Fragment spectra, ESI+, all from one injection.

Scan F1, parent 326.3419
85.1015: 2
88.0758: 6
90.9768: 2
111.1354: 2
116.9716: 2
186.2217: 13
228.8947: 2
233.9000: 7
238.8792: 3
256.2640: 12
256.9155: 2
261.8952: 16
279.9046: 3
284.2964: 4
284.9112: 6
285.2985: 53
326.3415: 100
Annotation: Ion formula C21H44NO+; adduct and structure open. Eluted at 722 s.

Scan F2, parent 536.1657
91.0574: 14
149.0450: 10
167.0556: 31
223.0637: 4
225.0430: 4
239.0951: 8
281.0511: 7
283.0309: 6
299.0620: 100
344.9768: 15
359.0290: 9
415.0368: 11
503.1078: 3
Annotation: Reads as siloxane background ion. Confidence 0.95. Eluted at 726 s.

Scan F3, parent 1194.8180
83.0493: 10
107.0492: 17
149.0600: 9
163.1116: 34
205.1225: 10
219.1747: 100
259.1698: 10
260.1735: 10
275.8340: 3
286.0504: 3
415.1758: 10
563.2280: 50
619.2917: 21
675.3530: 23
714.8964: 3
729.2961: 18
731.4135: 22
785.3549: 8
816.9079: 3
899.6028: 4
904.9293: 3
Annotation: Likely Antioxidant 1010, CC(C)(C)c1cc(CCC(=O)OCC(COC(=O)CCc2cc(C(C)(C)C)c(O)c(C(C)(C)C)c2)(COC(=O)CCc2cc(C(C)(C)C)c(O)c(C(C)(C)C)c2)COC(=O)CCc2cc(C(C)(C)C)c(O)c(C(C)(C)C)c2)cc(C(C)(C)C)c1O (C73H108O12, [M+NH4]+). Confidence 0.85. Eluted at 728 s.
Ranked candidates for C73H108O12 [M+NH4]+: Antioxidant 1010, CC(C)(C)c1cc(CCC(=O)OCC(COC(=O)CCc2cc(C(C)(C)C)c(O)c(C(C)(C)C)c2)(COC(=O)CCc2cc(C(C)(C)C)c(O)c(C(C)(C)C)c2)COC(=O)CCc2cc(C(C)(C)C)c(O)c(C(C)(C)C)c2)cc(C(C)(C)C)c1O 0.85; not listed 0.15
Peaks: m/z 785.3549 C45H53O12+; m/z 731.4135 C44H59O9+; m/z 675.3530 C40H51O9+; m/z 415.1758 C23H27O7+; m/z 259.1698 C17H23O2+; m/z 219.1747 C15H23O+ (*Cc1cc(C(C)(C)C)c(O)c(C(C)(C)C)c1); m/z 205.1225 C13H17O2+; m/z 163.1116 C11H15O+; m/z 149.0600 C9H9O2+; m/z 107.0492 C7H7O+ hydroxybenzyl; m/z 83.0493 C5H7O+

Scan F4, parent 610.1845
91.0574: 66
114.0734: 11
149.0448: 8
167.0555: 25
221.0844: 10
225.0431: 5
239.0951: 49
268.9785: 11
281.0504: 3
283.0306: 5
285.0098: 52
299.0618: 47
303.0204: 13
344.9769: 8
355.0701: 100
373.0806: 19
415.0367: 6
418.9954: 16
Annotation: Reads as siloxane background ion. Confidence 0.95. Eluted at 729 s.

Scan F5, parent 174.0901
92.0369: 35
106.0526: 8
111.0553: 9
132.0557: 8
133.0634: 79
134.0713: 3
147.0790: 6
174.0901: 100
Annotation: By mass alone: 132.0557 C7H6N3+. No confident formula. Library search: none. Eluted at 716 s.

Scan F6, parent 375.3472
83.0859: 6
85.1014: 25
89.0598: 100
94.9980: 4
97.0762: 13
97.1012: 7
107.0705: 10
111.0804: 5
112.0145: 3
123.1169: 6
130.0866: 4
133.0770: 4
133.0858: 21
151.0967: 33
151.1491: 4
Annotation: Tentatively 2-[2-(2-hexadecoxyethoxy)ethoxy]ethanol, CCCCCCCCCCCCCCCCOCCOCCOCCO or a related isomer (C22H46O4, [M+H]+). Confidence 0.70. Eluted at 718 s.
Ranked candidates for C22H46O4 [M+H]+: 2-[2-(2-hexadecoxyethoxy)ethoxy]ethanol, CCCCCCCCCCCCCCCCOCCOCCOCCO 0.70; not listed 0.30
Peaks: m/z 151.0967 C6H15O4+; m/z 123.1169 C9H15+; m/z 111.0804 C7H11O+; m/z 107.0705 C4H11O3+; m/z 97.1012 C7H13+; m/z 85.1014 C6H13+; m/z 83.0859 C6H11+

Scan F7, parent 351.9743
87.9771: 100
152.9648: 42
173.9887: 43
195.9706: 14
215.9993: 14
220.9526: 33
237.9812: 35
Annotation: Reads as inorganic or metal-containing ion. Confidence 0.80. Eluted at 745 s.

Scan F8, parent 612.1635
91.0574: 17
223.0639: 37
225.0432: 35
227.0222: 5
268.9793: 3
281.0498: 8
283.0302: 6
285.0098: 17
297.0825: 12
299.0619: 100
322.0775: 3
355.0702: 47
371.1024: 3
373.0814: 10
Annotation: Reads as siloxane background ion. Confidence 0.95. Eluted at 744 s.

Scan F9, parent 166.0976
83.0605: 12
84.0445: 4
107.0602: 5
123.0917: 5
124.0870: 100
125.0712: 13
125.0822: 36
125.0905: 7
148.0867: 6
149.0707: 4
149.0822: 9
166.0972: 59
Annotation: Ion C8H12N3O+, likely [M+H]+ of C8H11N3O; structure open. Confidence 0.89. Eluted at 745 s.
Ranked candidates for C8H11N3O [M+H]+: N-(2,5-dimethylpyrimidin-4-yl)acetamide, CC(=O)Nc1nc(C)ncc1C (in silico) 0.09; CC(=O)Nc1cnc(C)nc1C (in silico) 0.04; CC(=O)Nc1nc(C)cnc1C (in silico) 0.04; not listed 0.83
Peaks: m/z 166.0972 C8H12N3O+ precursor; m/z 148.0867 C8H10N3+ loss of H2O; m/z 125.0712 C6H9N2O+ loss of C2H3N; m/z 124.0870 C6H10N3+ loss of C2H2O; m/z 123.0917 C7H11N2+ loss of HNCO; m/z 107.0602 C6H7N2+ loss of C2H5NO; m/z 84.0445 C4H6NO+ loss of C4H6N2; m/z 83.0605 C4H7N2+ loss of C4H5NO

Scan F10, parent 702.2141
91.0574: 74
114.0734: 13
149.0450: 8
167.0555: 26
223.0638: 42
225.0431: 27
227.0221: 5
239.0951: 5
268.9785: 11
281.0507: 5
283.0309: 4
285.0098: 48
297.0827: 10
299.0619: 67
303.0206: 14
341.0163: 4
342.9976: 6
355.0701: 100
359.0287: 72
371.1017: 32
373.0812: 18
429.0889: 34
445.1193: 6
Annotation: Reads as siloxane background ion. Confidence 0.95. Eluted at 721 s.

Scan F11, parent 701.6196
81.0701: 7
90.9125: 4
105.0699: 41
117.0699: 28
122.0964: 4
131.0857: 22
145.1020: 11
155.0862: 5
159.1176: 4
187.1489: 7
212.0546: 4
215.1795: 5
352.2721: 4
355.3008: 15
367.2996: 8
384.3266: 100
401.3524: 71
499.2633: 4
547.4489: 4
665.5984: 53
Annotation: Best ion formula, uncertain: C44H81N2O4+. Confidence 0.67. Eluted at 730 s.
Ranked candidates for C44H80N2O4 [M+H]+: CCCCCCC(O)CCCCCCCCCCC(=O)NCc1cccc(CNC(=O)CCCCCCCCCCC(O)CCCCCC)c1 0.53; not listed 0.47
Peaks: m/z 665.5984 C44H77N2O2+ loss of 2 H2O; m/z 547.4489 C33H59N2O4+ loss of C11H22; m/z 401.3524 C26H45N2O+; m/z 384.3266 C26H42NO+; m/z 367.2996 C26H39O+; m/z 355.3008 C25H39O+; m/z 215.1795 C16H23+; m/z 187.1489 C14H19+; m/z 159.1176 C12H15+; m/z 155.0862 C12H11+; m/z 145.1020 C11H13+; m/z 131.0857 C10H11+; m/z 122.0964 C8H12N+; m/z 117.0699 C9H9+; m/z 105.0699 C8H9+; m/z 81.0701 C6H9+

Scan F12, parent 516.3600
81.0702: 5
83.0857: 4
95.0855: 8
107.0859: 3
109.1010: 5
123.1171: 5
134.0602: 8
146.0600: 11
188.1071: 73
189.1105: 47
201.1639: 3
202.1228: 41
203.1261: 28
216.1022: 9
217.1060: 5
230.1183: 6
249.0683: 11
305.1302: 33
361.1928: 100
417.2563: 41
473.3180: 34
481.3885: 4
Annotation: By mass alone: 109.1010 C8H13+, 95.0855 C7H11+. No confident formula. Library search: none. Eluted at 715 s.

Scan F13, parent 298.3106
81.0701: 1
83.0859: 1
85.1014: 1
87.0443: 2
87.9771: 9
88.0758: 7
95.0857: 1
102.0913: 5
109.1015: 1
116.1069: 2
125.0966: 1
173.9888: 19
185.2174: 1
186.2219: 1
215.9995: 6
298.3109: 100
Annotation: Best ion formula, uncertain: C19H40NO+. This scan alone may not settle the call. Eluted at 727 s.

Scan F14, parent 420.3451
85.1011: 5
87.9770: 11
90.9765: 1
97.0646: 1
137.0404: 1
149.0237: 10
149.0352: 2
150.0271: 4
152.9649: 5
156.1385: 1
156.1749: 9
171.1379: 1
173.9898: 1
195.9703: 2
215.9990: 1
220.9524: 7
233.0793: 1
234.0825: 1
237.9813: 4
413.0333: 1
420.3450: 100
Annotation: Ion formula C24H47NNaO3+; adduct and structure open. Another ion of the same compound would help confirm this. Eluted at 744 s.

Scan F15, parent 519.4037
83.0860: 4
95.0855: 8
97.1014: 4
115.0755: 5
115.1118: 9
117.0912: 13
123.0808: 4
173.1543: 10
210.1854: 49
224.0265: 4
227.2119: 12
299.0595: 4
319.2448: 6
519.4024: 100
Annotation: Reads as siloxane background ion. This scan alone may not settle the call. Confidence 0.91. Eluted at 734 s.

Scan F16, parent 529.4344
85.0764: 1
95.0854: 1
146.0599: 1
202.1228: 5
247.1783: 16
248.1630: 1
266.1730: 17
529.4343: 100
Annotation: Ion C31H58N2NaO3+, likely [M+Na]+ of C31H58N2O3; structure open. Another ion of the same compound would help confirm this. Confidence 0.73. Eluted at 726 s.
Peaks: m/z 529.4343 C31H58N2NaO3+ precursor; m/z 266.1730 C13H25NNaO3+; m/z 247.1783 C13H24N2NaO+; m/z 202.1228 C13H16NO+; m/z 146.0599 C9H8NO+; m/z 85.0764 C4H9N2+

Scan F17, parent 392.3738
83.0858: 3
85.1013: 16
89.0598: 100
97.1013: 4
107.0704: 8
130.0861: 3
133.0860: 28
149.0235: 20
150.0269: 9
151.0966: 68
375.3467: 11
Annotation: Likely 2-[2-(2-hexadecoxyethoxy)ethoxy]ethanol, CCCCCCCCCCCCCCCCOCCOCCOCCO or a close isomer (C22H46O4, [M+NH4]+). Likely class: Organooxygen compounds. Confidence 0.71. Eluted at 716 s.
Ranked candidates for C22H46O4 [M+NH4]+: 2-[2-(2-hexadecoxyethoxy)ethoxy]ethanol, CCCCCCCCCCCCCCCCOCCOCCOCCO 0.71; not listed 0.29
Peaks: m/z 375.3467 C22H47O4+ loss of NH3; m/z 151.0966 C6H15O4+; m/z 107.0704 C4H11O3+; m/z 97.1013 C7H13+; m/z 85.1013 C6H13+

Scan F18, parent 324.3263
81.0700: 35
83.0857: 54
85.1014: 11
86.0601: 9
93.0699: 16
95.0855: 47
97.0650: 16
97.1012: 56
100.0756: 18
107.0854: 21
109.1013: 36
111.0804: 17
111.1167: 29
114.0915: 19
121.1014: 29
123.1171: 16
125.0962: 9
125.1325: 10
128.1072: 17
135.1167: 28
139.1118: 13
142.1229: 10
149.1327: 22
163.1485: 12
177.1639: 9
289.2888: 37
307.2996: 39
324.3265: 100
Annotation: Probably FA 21:1 amide, C21H41NO, as [M+H]+. Confidence 0.73. Eluted at 727 s.
Peaks: m/z 324.3265 C21H42NO+ precursor; m/z 307.2996 C21H39O+ loss of NH3; m/z 289.2888 C21H37+ loss of H2O + NH3; m/z 177.1639 C13H21+ loss of C8H21NO; m/z 163.1485 C12H19+ loss of C9H23NO; m/z 149.1327 C11H17+ loss of C10H25NO; m/z 142.1229 C8H16NO+ loss of C13H26; m/z 139.1118 C9H15O+ loss of C12H27N; m/z 135.1167 C10H15+ loss of C11H27NO; m/z 128.1072 C7H14NO+ loss of C14H28; m/z 125.1325 C9H17+ loss of C12H25NO; m/z 125.0962 C8H13O+ loss of C13H29N; m/z 123.1171 C9H15+; m/z 121.1014 C9H13+; m/z 114.0915 C6H12NO+; m/z 111.1167 C8H15+; m/z 111.0804 C7H11O+; m/z 109.1013 C8H13+; m/z 107.0854 C8H11+; m/z 100.0756 C5H10NO+; m/z 97.1012 C7H13+; m/z 97.0650 C6H9O+; m/z 95.0855 C7H11+; m/z 93.0699 C7H9+; m/z 86.0601 C4H8NO+; m/z 85.1014 C6H13+; m/z 83.0857 C6H11+; m/z 81.0700 C6H9+

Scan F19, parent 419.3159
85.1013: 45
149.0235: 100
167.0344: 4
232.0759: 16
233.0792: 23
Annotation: Tentatively Diisononyl phthalate, CC(C)CCCCCCOC(=O)c1ccccc1C(=O)OCCCCCCC(C)C or a related isomer (C26H42O4, [M+H]+). Likely class: Benzene and substituted derivatives. Confidence 0.51. Eluted at 742 s.
Ranked candidates for C26H42O4 [M+H]+: Diisononyl phthalate, CC(C)CCCCCCOC(=O)c1ccccc1C(=O)OCCCCCCC(C)C 0.51; Bis(3,5,5-trimethylhexyl) phthalate, CC(CCOC(=O)c1ccccc1C(=O)OCCC(C)CC(C)(C)C)CC(C)(C)C 0.06; Dinonyl phthalate, CCCCCCCCCOC(=O)c1ccccc1C(=O)OCCCCCCCCC 0.05; not listed 0.38
Peaks: m/z 149.0235 C8H5O3+; m/z 85.1013 C6H13+

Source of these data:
Source given for the study: environmental samples
Acquired on: Q Exactive
This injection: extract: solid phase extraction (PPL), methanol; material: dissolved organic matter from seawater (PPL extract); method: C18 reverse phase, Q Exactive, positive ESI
Title: Lab ETNP 2017 and 2018
Tags: DOM, marine metabolomes
